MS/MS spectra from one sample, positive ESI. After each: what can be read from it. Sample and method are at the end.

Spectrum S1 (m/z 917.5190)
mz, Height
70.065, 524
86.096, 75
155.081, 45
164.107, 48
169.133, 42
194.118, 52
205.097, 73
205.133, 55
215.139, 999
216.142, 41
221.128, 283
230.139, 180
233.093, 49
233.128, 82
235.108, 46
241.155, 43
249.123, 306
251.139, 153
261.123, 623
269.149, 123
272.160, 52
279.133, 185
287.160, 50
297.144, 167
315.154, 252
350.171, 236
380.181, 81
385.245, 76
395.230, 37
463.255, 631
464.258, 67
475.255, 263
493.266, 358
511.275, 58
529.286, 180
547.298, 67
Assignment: By mass alone: 86.096 C5H12N+, 70.065 C4H8N+. Commonly read as 70.065 (proline immonium), though other structures fit. RT = 2.4 min

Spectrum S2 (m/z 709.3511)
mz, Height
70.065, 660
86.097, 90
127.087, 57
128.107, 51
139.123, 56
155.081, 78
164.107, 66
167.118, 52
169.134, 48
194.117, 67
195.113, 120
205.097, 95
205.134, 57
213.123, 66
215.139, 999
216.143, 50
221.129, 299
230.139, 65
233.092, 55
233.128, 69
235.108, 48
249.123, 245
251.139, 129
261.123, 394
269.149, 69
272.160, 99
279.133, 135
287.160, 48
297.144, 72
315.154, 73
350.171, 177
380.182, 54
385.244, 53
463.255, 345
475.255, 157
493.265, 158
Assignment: By mass alone: 139.123 C8H15N2+, 86.097 C5H12N+, 70.065 C4H8N+. Commonly read as 70.065 (proline immonium), though other structures fit. RT = 2.4 min

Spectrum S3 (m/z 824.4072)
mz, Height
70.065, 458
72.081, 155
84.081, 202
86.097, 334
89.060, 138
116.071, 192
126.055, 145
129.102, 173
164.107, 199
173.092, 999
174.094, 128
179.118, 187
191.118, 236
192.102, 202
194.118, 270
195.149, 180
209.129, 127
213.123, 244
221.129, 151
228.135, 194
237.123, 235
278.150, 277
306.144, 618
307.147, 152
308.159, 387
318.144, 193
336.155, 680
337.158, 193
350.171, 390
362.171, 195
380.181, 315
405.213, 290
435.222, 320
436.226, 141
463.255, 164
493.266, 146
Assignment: By mass alone: 173.092 C7H13N2O3+, 164.107 C10H14NO+, 126.055 C6H8NO2+, 116.071 C5H10NO2+, 89.060 C4H9O2+, 86.097 C5H12N+, 84.081 C5H10N+, 72.081 C4H10N+, 70.065 C4H8N+. Commonly read as 86.097 (leucine or isoleucine immonium), 84.081 (lysine or pipecolate immonium), 70.065 (proline immonium), though other structures fit. RT = 2.4 min

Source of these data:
Organism: Homo sapiens
Mass spectrometer: Q Exactive
Study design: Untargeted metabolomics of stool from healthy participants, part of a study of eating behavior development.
Extract: ethanol-water (9:1)
Clinical group: healthy
Method: C18 RP-UHPLC, Q Exactive, positive mode
Material: stool
Title: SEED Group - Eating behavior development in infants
Keywords: Metabolomics
